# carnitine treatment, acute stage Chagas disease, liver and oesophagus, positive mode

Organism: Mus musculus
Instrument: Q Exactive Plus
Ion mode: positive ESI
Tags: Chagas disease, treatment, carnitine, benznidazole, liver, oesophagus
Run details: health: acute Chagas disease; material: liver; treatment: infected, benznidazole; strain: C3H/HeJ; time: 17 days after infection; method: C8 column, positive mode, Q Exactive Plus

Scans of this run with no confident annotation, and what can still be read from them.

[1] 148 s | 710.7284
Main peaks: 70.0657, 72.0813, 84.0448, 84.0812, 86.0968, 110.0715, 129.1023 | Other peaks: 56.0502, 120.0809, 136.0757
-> Fragments with one fitting formula: 120.0809 C8H10N+, 110.0715 C5H8N3+, 86.0968 C5H12N+, 84.0812 C5H10N+, 84.0448 C4H6NO+, 72.0813 C4H10N+, 70.0657 C4H8N+, 56.0502 C3H6N+.

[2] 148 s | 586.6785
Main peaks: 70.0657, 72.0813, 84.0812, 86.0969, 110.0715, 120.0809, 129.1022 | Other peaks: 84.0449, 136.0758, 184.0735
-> Fragments with one fitting formula: 120.0809 C8H10N+, 110.0715 C5H8N3+, 86.0969 C5H12N+, 84.0812 C5H10N+, 84.0449 C4H6NO+, 72.0813 C4H10N+, 70.0657 C4H8N+.

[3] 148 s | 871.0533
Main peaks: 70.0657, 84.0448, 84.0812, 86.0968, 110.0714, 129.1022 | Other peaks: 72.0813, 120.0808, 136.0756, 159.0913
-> Fragments with one fitting formula: 159.0913 C10H11N2+, 120.0808 C8H10N+, 110.0714 C5H8N3+, 86.0968 C5H12N+, 84.0812 C5H10N+, 84.0448 C4H6NO+, 72.0813 C4H10N+, 70.0657 C4H8N+.

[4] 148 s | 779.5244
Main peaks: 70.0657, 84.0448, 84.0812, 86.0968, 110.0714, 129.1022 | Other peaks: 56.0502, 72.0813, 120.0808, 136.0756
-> Fragments with one fitting formula: 120.0808 C8H10N+, 110.0714 C5H8N3+, 86.0968 C5H12N+, 84.0812 C5H10N+, 84.0448 C4H6NO+, 72.0813 C4H10N+, 70.0657 C4H8N+, 56.0502 C3H6N+.

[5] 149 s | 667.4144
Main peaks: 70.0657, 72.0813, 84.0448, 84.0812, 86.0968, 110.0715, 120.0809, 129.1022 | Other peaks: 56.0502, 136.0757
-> Fragments with one fitting formula: 120.0809 C8H10N+, 110.0715 C5H8N3+, 86.0968 C5H12N+, 84.0812 C5H10N+, 84.0448 C4H6NO+, 72.0813 C4H10N+, 70.0657 C4H8N+, 56.0502 C3H6N+.

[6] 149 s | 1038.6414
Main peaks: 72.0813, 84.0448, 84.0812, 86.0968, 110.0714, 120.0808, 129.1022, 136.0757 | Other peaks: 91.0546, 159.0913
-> Fragments with one fitting formula: 159.0913 C10H11N2+, 120.0808 C8H10N+, 110.0714 C5H8N3+, 91.0546 C7H7+, 86.0968 C5H12N+, 84.0812 C5H10N+, 84.0448 C4H6NO+, 72.0813 C4H10N+.

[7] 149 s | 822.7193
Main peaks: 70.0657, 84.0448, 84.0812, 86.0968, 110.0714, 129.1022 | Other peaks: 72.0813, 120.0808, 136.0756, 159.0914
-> Fragments with one fitting formula: 159.0914 C10H11N2+, 120.0808 C8H10N+, 110.0714 C5H8N3+, 86.0968 C5H12N+, 84.0812 C5H10N+, 84.0448 C4H6NO+, 72.0813 C4H10N+, 70.0657 C4H8N+.

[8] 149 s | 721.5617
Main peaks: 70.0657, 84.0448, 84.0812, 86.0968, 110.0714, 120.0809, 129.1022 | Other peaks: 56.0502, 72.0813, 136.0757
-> Fragments with one fitting formula: 120.0809 C8H10N+, 110.0714 C5H8N3+, 86.0968 C5H12N+, 84.0812 C5H10N+, 84.0448 C4H6NO+, 72.0813 C4H10N+, 70.0657 C4H8N+, 56.0502 C3H6N+.

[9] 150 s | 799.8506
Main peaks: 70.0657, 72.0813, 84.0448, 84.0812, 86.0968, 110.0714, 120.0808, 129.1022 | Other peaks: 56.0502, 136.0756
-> Fragments with one fitting formula: 120.0808 C8H10N+, 110.0714 C5H8N3+, 86.0968 C5H12N+, 84.0812 C5H10N+, 84.0448 C4H6NO+, 72.0813 C4H10N+, 70.0657 C4H8N+, 56.0502 C3H6N+.

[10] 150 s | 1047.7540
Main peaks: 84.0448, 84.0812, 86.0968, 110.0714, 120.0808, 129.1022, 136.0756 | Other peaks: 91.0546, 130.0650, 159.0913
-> Fragments with one fitting formula: 159.0913 C10H11N2+, 130.0650 C9H8N+, 120.0808 C8H10N+, 110.0714 C5H8N3+, 91.0546 C7H7+, 86.0968 C5H12N+, 84.0812 C5H10N+, 84.0448 C4H6NO+.

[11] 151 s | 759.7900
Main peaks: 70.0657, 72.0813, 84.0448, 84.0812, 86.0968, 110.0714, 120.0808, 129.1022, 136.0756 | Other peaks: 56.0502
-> Fragments with one fitting formula: 120.0808 C8H10N+, 110.0714 C5H8N3+, 86.0968 C5H12N+, 84.0812 C5H10N+, 84.0448 C4H6NO+, 72.0813 C4H10N+, 70.0657 C4H8N+, 56.0502 C3H6N+.

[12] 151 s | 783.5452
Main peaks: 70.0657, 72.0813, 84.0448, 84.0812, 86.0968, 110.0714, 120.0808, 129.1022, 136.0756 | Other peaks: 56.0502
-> Fragments with one fitting formula: 120.0808 C8H10N+, 110.0714 C5H8N3+, 86.0968 C5H12N+, 84.0812 C5H10N+, 84.0448 C4H6NO+, 72.0813 C4H10N+, 70.0657 C4H8N+, 56.0502 C3H6N+.

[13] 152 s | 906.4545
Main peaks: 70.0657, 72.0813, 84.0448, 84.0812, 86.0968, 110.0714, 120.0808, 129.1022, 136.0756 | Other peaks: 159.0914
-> Fragments with one fitting formula: 159.0914 C10H11N2+, 120.0808 C8H10N+, 110.0714 C5H8N3+, 86.0968 C5H12N+, 84.0812 C5H10N+, 84.0448 C4H6NO+, 72.0813 C4H10N+, 70.0657 C4H8N+.

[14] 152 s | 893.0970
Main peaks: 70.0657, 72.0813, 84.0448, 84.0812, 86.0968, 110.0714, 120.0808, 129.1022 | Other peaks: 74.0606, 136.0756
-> Fragments with one fitting formula: 120.0808 C8H10N+, 110.0714 C5H8N3+, 86.0968 C5H12N+, 84.0812 C5H10N+, 84.0448 C4H6NO+, 74.0606 C3H8NO+, 72.0813 C4H10N+, 70.0657 C4H8N+.

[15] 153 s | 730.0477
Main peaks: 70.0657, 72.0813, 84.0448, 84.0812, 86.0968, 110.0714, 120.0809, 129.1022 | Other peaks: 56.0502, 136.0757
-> Fragments with one fitting formula: 120.0809 C8H10N+, 110.0714 C5H8N3+, 86.0968 C5H12N+, 84.0812 C5H10N+, 84.0448 C4H6NO+, 72.0813 C4H10N+, 70.0657 C4H8N+, 56.0502 C3H6N+.
